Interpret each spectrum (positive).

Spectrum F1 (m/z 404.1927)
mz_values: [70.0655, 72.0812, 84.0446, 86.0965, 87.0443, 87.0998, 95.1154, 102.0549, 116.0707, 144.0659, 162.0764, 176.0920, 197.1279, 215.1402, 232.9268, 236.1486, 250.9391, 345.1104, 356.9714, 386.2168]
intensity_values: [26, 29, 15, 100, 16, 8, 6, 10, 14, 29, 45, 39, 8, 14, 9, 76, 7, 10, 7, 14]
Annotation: Small ions: 144.0659 C6H10NO3+, 116.0707 C5H10NO2+, 102.0549 C4H8NO2+, 87.0443 C4H7O2+, 86.0965 C5H12N+, 84.0446 C4H6NO+, 72.0812 C4H10N+, 70.0655 C4H8N+. Commonly read as 86.0965 (leucine or isoleucine immonium), 70.0655 (proline immonium), though other structures fit. Eluted at 99 s.

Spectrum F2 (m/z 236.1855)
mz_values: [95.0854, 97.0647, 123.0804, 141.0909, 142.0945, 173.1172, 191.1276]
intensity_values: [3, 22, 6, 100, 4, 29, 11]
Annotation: Likely formula C11H22O4 ([M+NH4]+, ion C11H26NO4+). Eluted at 101 s.
Peak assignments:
97.0647 = C6H9O+ (C5H17NO3 lost)
123.0804 = C8H11O+ (C3H15NO3 lost)
141.0909 = C8H13O2+ (C3H13NO2 lost)
173.1172 = C9H17O3+ (C2H9NO lost)
191.1276 = C9H19O4+ (C2H7N lost)

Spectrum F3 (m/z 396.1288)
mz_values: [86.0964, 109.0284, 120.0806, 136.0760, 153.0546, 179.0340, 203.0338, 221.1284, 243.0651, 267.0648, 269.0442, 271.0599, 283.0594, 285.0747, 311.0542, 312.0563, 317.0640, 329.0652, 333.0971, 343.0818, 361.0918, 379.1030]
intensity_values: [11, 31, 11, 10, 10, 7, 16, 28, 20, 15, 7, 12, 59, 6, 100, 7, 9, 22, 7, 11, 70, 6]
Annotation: Best ion formula, uncertain: C18H22NO9+. Eluted at 102 s.
Peak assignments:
109.0284 = C6H5O2+
153.0546 = C8H9O3+
179.0340 = C9H7O4+
203.0338 = C11H7O4+ (C7H15NO5 lost)
243.0651 = C14H11O4+ (C4H11NO5 lost)
267.0648 = C16H11O4+ (C2H11NO5 lost)
269.0442 = C15H9O5+ (C3H13NO4 lost)
271.0599 = C15H11O5+ (C3H11NO4 lost)
283.0594 = C16H11O5+ (C2H11NO4 lost)
285.0747 = C16H13O5+ (C2H9NO4 lost)
311.0542 = C17H11O6+ (CH11NO3 lost)
317.0640 = C16H13O7+ (C2H9NO2 lost)
329.0652 = C17H13O7+ (CH9NO2 lost)
333.0971 = C17H17O7+ (CH5NO2 lost)
343.0818 = C18H15O7+ (2 H2O + NH3 lost)
361.0918 = C18H17O8+ (H2O + NH3 lost)
379.1030 = C18H19O9+ (NH3 lost)

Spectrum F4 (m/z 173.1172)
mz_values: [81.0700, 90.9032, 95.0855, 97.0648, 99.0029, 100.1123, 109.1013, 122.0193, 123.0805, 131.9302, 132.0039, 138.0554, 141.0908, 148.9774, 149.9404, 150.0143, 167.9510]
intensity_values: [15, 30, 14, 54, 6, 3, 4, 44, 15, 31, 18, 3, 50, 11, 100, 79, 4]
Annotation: Likely formula C9H16O3 ([M+H]+, ion C9H17O3+). Some main peaks are unassigned, so the spectrum may be mixed. Eluted at 103 s.

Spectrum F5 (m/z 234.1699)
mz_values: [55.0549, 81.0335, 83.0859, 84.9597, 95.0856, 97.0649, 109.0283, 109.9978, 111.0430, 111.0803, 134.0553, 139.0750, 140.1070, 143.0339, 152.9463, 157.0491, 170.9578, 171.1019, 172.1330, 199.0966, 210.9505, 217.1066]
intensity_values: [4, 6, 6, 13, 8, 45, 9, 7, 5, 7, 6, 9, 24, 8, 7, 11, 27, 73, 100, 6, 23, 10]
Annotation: Likely formula C11H23NO4 ([M+H]+, ion C11H24NO4+). Eluted at 104 s.
Peak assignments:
55.0549 = C4H7+ (C7H17NO4 lost)
81.0335 = C5H5O+ (C6H19NO3 lost)
83.0859 = C6H11+ (C5H13NO4 lost)
95.0856 = C7H11+ (C4H13NO4 lost)
97.0649 = C6H9O+ (C5H15NO3 lost)
109.0283 = C6H5O2+ (C5H19NO2 lost)
111.0430 = C6H7O2+ (C5H17NO2 lost)
111.0803 = C7H11O+ (C4H13NO3 lost)
139.0750 = C8H11O2+ (C3H13NO2 lost)
140.1070 = C8H14NO+ (C3H10O3 lost)
171.1019 = C9H15O3+ (C2H9NO lost)
172.1330 = C9H18NO2+ (C2H6O2 lost)
Candidates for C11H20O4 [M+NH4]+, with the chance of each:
Diethyl pimelate, CCOC(=O)CCCCCC(=O)OCC 0.12
azelaic acid monoethyl ester, CCOC(=O)CCCCCCCC(=O)O 0.06
Ethyl isopentyl succinate, CCOC(=O)CCC(=O)OCCC(C)C 0.03
other 0.79

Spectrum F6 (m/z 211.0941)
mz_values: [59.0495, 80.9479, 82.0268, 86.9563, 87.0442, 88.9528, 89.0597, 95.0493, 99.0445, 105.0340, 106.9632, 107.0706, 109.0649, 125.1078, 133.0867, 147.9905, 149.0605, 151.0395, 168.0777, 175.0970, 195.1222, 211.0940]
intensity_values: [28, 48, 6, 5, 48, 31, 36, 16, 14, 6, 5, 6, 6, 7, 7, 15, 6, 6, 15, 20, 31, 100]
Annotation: Likely formula C9H16O4 ([M+Na]+, ion C9H16NaO4+). A better scan would help confirm this. Eluted at 105 s.
Peak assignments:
59.0495 = C3H7O+ (C6H9NaO3 lost)
87.0442 = C4H7O2+ (C5H9NaO2 lost)
89.0597 = C4H9O2+ (C5H7NaO2 lost)
95.0493 = C6H7O+ (C3H9NaO3 lost)
99.0445 = C5H7O2+ (C4H9NaO2 lost)
105.0340 = C7H5O+ (C2H11NaO3 lost)
107.0706 = C4H11O3+ (C5H5NaO lost)
109.0649 = C7H9O+ (C2H7NaO3 lost)
133.0867 = C6H13O3+ (C3H3NaO lost)
175.0970 = C8H15O4+ (CHNa lost)
211.0940 = C9H16NaO4+ (precursor)

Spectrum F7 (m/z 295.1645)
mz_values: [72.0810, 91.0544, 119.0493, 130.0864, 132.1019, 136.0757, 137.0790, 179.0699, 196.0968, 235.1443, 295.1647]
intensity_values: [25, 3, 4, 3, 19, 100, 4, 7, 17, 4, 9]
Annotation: [M+H]+ of C15H22N2O4; a weak lead is COC(=O)C(Cc1ccc(O)cc1)NC(=O)C(N)C(C)C or something close to it. Class: Carboxylic acids and derivatives. Eluted at 106 s.
Peak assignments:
72.0810 = C4H10N+
119.0493 = C8H7O+ (C7H16N2O3 lost)
132.1019 = C6H14NO2+ (C9H9NO2 lost)
136.0757 = C8H10NO+ (C7H13NO3 lost)
179.0699 = C10H11O3+ (C5H12N2O lost)
196.0968 = C10H14NO3+ (C5H9NO lost)
235.1443 = C13H19N2O2+ (C2H4O2 lost)
295.1647 = C15H23N2O4+ (precursor)
Candidates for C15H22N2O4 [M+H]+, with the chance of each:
COC(=O)C(Cc1ccc(O)cc1)NC(=O)C(N)C(C)C 0.51
other 0.49

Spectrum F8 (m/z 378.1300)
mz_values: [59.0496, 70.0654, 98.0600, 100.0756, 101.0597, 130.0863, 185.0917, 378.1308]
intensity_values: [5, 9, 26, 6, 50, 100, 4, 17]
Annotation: Small ions: 70.0654 C4H8N+. Tentative formulas, best first: C17H20N3O7+ (score 0.22, explains 94%). Eluted at 106 s.

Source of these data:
Source given for the study: environmental samples
Instrument: Q Exactive
Preparation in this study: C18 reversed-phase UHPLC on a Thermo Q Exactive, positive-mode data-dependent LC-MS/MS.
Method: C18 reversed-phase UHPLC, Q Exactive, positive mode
Study: EMP 500 Metabolomics
Tags: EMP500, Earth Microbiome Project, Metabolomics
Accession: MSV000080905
